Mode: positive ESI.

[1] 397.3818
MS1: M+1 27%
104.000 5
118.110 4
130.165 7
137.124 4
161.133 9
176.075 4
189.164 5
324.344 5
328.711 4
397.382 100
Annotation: Composition C29H49+; not identified further. A better scan would help confirm this. tR 868 s. CE 25.

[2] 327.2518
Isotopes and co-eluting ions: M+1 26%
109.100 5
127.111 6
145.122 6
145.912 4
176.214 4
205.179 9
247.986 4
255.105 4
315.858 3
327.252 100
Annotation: Best ion formula, uncertain: C19H35O4+. A better scan would help confirm this. Estimated probability 0.89. tR 925 s. CE 25.
Peak formulas, by exact mass: 327.252 C19H35O4+ precursor; 205.179 C11H25O3+; 145.122 C8H17O2+; 127.111 C8H15O+; 109.100 C8H13+

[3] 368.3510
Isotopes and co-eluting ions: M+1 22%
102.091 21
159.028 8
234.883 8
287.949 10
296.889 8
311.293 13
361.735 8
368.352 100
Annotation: Best ion formula, uncertain: C23H46NO2+. A better scan would help confirm this. tR 713 s. CE 25.

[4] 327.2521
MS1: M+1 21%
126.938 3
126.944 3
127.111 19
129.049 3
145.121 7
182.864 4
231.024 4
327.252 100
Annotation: Best ion formula, uncertain: C19H35O4+. Estimated probability 0.76. tR 911 s. CE 25.
Peak formulas, by exact mass: 327.252 C19H35O4+ precursor; 145.121 C8H17O2+; 127.111 C8H15O+

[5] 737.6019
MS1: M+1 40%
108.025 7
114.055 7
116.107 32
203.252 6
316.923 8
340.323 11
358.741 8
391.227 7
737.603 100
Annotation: By mass alone: 116.107 C6H14NO+, 114.055 C5H8NO2+. tR 783 s. CE 25.

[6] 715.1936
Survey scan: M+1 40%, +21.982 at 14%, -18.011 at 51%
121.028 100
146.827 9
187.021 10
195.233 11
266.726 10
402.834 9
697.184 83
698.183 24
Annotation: Formula candidates: C45H31O9+, score 0.29. tR 771 s. CE 25.

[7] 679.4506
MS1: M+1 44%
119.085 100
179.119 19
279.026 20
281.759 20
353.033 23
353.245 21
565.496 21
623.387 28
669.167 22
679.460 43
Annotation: Precursor loses C4H8 to 623.387. By mass alone: 119.085 C9H11+. tR 967 s. CE 25.

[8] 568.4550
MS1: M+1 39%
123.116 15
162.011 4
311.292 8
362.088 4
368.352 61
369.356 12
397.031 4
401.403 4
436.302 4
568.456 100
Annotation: By mass alone: 123.116 C9H15+. tR 899 s. CE 25.

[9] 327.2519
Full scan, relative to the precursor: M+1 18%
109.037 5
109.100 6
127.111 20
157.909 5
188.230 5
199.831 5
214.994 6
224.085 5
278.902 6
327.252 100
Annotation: Best ion formula, uncertain: C19H35O4+. tR 928 s. CE 25.

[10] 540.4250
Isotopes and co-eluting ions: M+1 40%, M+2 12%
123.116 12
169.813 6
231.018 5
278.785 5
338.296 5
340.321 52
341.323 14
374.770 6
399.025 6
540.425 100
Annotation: Best ion formula, uncertain: C31H58NO6+. A better scan would help confirm this. tR 773 s. CE 25.

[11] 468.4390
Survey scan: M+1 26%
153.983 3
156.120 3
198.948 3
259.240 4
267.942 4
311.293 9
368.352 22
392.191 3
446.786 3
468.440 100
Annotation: Composition C29H58NO3+; not identified further. A better scan would help confirm this. tR 710 s. CE 25.

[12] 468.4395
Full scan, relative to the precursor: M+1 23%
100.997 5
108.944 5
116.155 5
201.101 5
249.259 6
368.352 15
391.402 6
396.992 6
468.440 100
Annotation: Composition C29H58NO3+; not identified further. A better scan would help confirm this. tR 706 s. CE 25.

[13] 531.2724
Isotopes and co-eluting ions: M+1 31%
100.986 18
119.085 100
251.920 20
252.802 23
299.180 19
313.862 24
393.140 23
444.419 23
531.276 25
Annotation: Best ion formula, uncertain: C33H39O6+. A better scan would help confirm this. tR 633 s. CE 25.

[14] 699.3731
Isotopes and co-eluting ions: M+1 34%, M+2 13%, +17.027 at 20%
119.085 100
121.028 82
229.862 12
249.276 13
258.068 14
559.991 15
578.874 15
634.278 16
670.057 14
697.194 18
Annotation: By mass alone: 119.085 C9H11+. Formula candidates: C39H55O11+, score 0.21. tR 796 s. CE 25.

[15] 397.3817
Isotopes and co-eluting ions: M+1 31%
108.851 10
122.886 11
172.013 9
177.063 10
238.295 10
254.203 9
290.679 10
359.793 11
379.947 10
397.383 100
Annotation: Composition C29H49+; not identified further. A better scan would help confirm this. tR 872 s. CE 25.

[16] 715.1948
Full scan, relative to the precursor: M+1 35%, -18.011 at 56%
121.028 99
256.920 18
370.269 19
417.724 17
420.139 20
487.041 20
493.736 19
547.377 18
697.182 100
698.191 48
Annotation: Precursor loses H2O to 697.182. tR 732 s. CE 25.

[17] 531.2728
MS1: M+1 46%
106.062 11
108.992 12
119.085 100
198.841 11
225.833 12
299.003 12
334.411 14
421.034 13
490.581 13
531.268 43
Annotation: Best ion formula, uncertain: C33H39O6+. A better scan would help confirm this. Estimated probability 0.69. tR 628 s. CE 25.
Peak formulas, by exact mass: 531.268 C33H39O6+ precursor; 119.085 C9H11+

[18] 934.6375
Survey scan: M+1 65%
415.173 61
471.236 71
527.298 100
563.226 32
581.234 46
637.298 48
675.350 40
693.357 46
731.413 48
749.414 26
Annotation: [M+NH4]+ of C56H84O10; best candidate, uncertain: CC(C)(C)c1cc(CCC(=O)OCC(CO)(COC(=O)CCc2cc(C(C)(C)C)c(O)c(C(C)(C)C)c2)COC(=O)CCc2cc(C(C)(C)C)c(O)c(C(C)(C)C)c2)cc(C(C)(C)C)c1O. Estimated probability 0.66. tR 892 s. CE 25.
Peak formulas, by exact mass: 637.298 C36H45O10+; 581.234 C32H37O10+; 527.298 C31H43O7+; 471.236 C27H35O7+; 415.173 C23H27O7+
Candidates for C56H84O10 [M+NH4]+, with the chance of each: CC(C)(C)c1cc(CCC(=O)OCC(CO)(COC(=O)CCc2cc(C(C)(C)C)c(O)c(C(C)(C)C)c2)COC(=O)CCc2cc(C(C)(C)C)c(O)c(C(C)(C)C)c2)cc(C(C)(C)C)c1O: 66%; other: 34%

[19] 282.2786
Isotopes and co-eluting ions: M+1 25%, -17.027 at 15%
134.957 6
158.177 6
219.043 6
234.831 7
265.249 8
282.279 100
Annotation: Best ion formula, uncertain: C18H36NO+. tR 679 s. CE 25.

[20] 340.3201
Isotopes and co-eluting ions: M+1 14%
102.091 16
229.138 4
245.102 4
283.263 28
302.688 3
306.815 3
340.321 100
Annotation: Composition C21H42NO2+; not identified further. A better scan would help confirm this. tR 782 s. CE 25.

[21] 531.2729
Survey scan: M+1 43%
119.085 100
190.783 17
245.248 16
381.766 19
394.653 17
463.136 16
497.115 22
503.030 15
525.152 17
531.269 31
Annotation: Best ion formula, uncertain: C33H39O6+. A better scan would help confirm this. Some main peaks are unassigned, so the spectrum may be mixed. tR 630 s. CE 25.

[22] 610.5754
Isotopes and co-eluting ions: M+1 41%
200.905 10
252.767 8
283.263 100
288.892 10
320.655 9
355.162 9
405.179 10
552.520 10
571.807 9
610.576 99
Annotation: Best ion formula, uncertain: C38H76NO4+. tR 949 s. CE 25.

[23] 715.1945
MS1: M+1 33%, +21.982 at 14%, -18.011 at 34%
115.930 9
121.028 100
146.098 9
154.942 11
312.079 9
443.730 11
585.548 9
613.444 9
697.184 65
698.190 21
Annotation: Formula candidates: C45H31O9+, score 0.44. tR 880 s. CE 25.

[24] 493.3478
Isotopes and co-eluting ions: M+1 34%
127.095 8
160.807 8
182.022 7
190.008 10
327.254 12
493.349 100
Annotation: Best ion formula, uncertain: C27H50NaO6+. A better scan would help confirm this. tR 922 s. CE 25.

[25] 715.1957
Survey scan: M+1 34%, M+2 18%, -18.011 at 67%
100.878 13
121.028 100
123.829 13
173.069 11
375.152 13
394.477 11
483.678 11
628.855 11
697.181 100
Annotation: Precursor loses H2O to 697.181. Formula candidates: C29H41NaO17P+, score 0.26. tR 753 s. CE 25.

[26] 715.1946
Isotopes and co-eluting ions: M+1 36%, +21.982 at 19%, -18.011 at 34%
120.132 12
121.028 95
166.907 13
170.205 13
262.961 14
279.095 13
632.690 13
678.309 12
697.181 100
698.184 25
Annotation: Precursor loses H2O to 697.181. Formula candidates: C28H40KN2O17+, score 0.45. tR 786 s. CE 25.

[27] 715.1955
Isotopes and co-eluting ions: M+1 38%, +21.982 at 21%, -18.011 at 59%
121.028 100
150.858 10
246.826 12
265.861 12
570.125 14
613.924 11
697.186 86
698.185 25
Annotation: Formula candidates: C33H35N2O16+, score 0.24. tR 939 s. CE 25.

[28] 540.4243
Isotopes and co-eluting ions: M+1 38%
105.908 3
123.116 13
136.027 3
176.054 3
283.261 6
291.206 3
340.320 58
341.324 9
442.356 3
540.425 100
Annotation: Composition C31H58NO6+; not identified further. tR 775 s. CE 25.

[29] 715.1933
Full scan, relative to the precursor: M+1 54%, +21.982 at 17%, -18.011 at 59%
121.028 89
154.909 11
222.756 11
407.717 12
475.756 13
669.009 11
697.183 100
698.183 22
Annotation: Formula candidates: C45H31O9+, score 0.12. tR 790 s. CE 25.

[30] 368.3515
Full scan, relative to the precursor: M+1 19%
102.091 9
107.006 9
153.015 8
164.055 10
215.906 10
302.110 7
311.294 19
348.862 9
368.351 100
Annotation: Best ion formula, uncertain: C23H46NO2+. tR 900 s. CE 25.

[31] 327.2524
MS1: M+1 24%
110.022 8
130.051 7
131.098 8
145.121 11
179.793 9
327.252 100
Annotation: Best ion formula, uncertain: C19H35O4+. tR 908 s. CE 25.

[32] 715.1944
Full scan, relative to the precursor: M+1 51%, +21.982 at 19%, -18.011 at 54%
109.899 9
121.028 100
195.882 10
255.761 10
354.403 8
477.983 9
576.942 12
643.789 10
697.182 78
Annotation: Precursor loses H2O to 697.182. Formula candidates: C28H40KN2O17+, score 0.83. The first would be C28H40N2O17 as [M+K]+. Assuming C28H40KN2O17+: assigned ions: 697.182 C28H38KN2O16+, 477.983 C13H13KNO16+, 121.028 C7H5O2+. tR 878 s. CE 25.

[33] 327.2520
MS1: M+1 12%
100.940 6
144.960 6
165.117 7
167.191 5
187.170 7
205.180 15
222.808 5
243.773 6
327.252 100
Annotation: Best ion formula, uncertain: C19H35O4+. A better scan would help confirm this. tR 930 s. CE 25.

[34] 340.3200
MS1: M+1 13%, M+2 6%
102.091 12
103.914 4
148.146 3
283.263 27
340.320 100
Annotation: Composition C21H42NO2+; not identified further. tR 777 s. CE 25.

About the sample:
Organism: Hevea spruceana
Acquired on: Thermo LTQ XL
Material: latex
Method: positive mode, reversed phase C18
Run details: chromatography: Reversed phase; CERI L-column3 C18 Metal-Free column (100 x 2mm, 2µm); species: H. spruceana; sample source: Latex
Data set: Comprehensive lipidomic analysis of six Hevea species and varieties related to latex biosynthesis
